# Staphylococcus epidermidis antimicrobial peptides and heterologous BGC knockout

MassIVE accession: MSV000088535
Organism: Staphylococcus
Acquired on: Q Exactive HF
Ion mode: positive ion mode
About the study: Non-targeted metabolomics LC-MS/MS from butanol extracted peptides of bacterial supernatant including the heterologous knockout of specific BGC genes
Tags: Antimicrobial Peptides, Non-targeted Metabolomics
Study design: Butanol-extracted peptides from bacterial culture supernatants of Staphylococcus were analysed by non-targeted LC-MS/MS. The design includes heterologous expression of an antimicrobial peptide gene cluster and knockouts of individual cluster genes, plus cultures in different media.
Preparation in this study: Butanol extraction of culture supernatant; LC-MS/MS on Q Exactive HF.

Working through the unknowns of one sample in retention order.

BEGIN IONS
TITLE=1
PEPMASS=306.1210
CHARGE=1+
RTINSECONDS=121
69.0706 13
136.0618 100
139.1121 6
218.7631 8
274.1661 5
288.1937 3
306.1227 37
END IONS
Small ions: 139.1121 C9H15O+, 136.0618 C5H6N5+. Possible markers: 136.0618 (protonated adenine).

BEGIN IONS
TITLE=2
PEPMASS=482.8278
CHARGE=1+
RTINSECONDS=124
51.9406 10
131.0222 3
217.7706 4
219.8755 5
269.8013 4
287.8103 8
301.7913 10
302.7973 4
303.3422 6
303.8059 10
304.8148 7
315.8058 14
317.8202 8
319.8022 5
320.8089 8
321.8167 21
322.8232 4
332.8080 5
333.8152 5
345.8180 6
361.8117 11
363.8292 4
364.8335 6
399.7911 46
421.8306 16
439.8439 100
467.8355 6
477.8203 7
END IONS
Reads as inorganic or metal-containing ion. Estimated probability 0.80.

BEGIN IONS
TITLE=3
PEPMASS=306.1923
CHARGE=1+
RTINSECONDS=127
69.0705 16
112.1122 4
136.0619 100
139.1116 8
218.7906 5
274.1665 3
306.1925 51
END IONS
Ranked ion formulas (unconfirmed): C15H24N5O2+ 0.70. Assuming C15H24N5O2+: main product ions: 139.1116 C9H15O+, 136.0619 C5H6N5+, 112.1122 C7H14N+, 69.0705 C5H9+.

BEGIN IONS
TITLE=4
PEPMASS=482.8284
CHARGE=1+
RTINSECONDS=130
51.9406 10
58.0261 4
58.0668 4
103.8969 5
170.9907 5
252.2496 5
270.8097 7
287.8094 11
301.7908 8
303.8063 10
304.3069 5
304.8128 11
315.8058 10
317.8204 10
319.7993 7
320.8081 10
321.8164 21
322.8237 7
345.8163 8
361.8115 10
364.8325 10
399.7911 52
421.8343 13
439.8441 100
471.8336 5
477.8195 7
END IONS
Reads as inorganic or metal-containing ion. Estimated probability 0.80.

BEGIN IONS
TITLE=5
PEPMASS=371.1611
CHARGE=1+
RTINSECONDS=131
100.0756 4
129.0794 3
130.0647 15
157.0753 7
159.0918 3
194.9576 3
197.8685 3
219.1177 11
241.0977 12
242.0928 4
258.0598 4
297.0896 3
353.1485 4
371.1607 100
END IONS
Best ion formula, uncertain: C21H19N6O+. A better scan would help confirm this.

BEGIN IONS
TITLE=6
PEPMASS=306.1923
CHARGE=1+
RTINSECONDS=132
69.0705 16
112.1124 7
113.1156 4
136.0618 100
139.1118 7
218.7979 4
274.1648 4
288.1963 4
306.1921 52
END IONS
Small ions: 139.1118 C9H15O+, 136.0618 C5H6N5+, 112.1124 C7H14N+, 69.0705 C5H9+. Possible markers: 136.0618 (protonated adenine). Ranked ion formulas (unconfirmed): C15H24N5O2+ 0.31.

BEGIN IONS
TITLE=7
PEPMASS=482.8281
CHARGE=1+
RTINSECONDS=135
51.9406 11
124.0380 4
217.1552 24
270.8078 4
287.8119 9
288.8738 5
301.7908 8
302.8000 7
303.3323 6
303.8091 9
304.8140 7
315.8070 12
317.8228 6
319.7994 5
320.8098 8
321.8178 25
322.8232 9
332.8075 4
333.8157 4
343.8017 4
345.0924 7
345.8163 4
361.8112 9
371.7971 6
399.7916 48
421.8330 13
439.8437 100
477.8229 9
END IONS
Reads as inorganic or metal-containing ion. Estimated probability 0.80.

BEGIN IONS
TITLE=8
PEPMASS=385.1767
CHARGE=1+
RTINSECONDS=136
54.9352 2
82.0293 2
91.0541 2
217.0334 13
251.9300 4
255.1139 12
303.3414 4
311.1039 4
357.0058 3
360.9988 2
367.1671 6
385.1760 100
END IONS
Neutral losses: H2O to 367.1671. Small ions: 91.0541 C7H7+, 82.0293 C4H4NO+.

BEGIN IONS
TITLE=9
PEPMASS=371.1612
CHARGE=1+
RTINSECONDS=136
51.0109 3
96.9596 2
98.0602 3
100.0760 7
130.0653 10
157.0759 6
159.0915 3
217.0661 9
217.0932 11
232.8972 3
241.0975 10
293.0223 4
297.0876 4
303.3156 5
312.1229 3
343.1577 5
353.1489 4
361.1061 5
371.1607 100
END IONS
Best ion formula, uncertain: C21H19N6O+. A better scan would help confirm this.

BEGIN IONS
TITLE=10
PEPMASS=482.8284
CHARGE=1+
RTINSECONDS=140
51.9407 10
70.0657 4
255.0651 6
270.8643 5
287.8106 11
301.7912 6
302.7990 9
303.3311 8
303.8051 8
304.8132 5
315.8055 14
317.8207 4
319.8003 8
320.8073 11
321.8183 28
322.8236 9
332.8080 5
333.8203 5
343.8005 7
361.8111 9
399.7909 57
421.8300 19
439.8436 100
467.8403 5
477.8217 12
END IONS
Reads as inorganic or metal-containing ion. Estimated probability 0.80.

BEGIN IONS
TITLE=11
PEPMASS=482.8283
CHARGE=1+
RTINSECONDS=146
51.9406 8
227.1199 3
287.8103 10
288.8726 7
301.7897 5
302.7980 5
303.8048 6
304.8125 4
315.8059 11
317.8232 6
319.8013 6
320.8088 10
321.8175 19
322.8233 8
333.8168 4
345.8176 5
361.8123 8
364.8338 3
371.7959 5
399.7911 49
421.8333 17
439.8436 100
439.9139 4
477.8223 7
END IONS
Reads as inorganic or metal-containing ion. Estimated probability 0.80.

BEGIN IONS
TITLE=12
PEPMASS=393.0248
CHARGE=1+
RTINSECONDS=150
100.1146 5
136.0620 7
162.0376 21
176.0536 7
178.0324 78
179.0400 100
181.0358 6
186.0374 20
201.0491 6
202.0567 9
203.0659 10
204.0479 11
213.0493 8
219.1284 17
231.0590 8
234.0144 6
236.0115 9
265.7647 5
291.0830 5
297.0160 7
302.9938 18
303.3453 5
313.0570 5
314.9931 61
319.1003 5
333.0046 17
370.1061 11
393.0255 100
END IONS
Neutral losses: C2H4O2 to 333.0046. Small ions: 136.0620 C5H6N5+.

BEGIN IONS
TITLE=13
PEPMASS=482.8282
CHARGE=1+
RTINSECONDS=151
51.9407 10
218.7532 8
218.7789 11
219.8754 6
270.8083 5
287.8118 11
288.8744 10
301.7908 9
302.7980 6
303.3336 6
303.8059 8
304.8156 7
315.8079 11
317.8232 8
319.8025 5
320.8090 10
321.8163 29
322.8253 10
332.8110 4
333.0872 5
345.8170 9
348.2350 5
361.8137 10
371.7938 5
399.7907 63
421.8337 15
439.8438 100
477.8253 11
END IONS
Reads as inorganic or metal-containing ion. Estimated probability 0.80.

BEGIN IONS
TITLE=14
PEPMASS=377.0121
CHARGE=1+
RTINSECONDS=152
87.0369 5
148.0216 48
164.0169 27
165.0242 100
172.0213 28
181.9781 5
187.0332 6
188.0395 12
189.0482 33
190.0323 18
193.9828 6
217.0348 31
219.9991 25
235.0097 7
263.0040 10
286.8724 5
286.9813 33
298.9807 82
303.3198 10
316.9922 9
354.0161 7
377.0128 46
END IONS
Best ion formula, uncertain: C14H15Cl2N2O4S+. Estimated probability 0.67.
Assigned peaks: 148.0216 C8H6NS+ | 164.0169 C8H6NOS+ | 172.0213 C10H6NS+ | 181.9781 C5H6Cl2NO2+ | 187.0332 C10H7N2S+ | 188.0395 C12H9Cl+• | 189.0482 C10H9N2S+ | 190.0323 C10H8NOS+ | 193.9828 C9H5ClNS+ | 219.9991 C11H7ClNS+ | 235.0097 C11H8ClN2S+ | 263.0040 C12H8ClN2OS+ | 286.9813 C11H9Cl2N2OS+ (loss of C3H6O3) | 298.9807 C12H9Cl2N2OS+ (loss of C2H6O3) | 316.9922 C12H11Cl2N2O2S+ (loss of C2H4O2) | 377.0128 precursor

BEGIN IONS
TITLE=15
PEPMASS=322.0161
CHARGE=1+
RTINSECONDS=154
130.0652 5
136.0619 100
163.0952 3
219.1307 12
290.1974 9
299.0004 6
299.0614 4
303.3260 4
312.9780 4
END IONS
Not annotated.

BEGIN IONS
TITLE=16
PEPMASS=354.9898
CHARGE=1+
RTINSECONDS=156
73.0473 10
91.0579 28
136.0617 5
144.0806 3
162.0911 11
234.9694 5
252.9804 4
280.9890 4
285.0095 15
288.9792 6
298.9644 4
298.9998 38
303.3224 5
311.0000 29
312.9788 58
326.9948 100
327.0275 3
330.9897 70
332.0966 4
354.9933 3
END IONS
Neutral losses: CO to 326.9948, CO2 to 311.0000. Small ions: 136.0617 C5H6N5+.

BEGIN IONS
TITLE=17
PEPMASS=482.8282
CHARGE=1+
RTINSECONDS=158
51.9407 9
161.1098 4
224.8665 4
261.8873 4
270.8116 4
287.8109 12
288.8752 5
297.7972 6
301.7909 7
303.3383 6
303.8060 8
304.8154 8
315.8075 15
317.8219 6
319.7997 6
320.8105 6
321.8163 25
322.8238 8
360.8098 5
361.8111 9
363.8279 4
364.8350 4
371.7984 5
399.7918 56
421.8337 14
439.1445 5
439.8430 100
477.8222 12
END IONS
Reads as inorganic or metal-containing ion. Estimated probability 0.80.

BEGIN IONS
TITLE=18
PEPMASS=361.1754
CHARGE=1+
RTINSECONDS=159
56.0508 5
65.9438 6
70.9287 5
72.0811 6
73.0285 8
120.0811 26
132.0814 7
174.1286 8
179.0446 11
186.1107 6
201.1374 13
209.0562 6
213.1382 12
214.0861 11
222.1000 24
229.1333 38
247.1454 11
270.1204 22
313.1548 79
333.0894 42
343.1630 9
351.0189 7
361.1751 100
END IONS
Best ion formula, uncertain: C19H25N2O5+. Estimated probability 0.75.
Assigned peaks: 72.0811 C4H10N+ | 73.0285 C3H5O2+ | 120.0811 C8H10N+ | 132.0814 C9H10N+ | 174.1286 C12H16N+ | 209.0562 C9H9N2O4+ | 213.1382 C14H17N2+ | 214.0861 C13H12NO2+ | 222.1000 C11H14N2O3+• | 229.1333 C14H17N2O+ | 247.1454 C14H19N2O2+ | 313.1548 C18H21N2O3+ (loss of CH4O2) | 361.1751 precursor

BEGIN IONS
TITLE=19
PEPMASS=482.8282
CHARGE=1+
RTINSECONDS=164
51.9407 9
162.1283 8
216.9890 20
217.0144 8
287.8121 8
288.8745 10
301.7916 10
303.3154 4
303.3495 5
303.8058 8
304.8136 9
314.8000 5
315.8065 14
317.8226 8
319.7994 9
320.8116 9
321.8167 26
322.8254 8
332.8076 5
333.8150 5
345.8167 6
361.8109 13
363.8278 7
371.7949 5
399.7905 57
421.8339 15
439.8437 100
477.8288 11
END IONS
Reads as inorganic or metal-containing ion. Estimated probability 0.80.
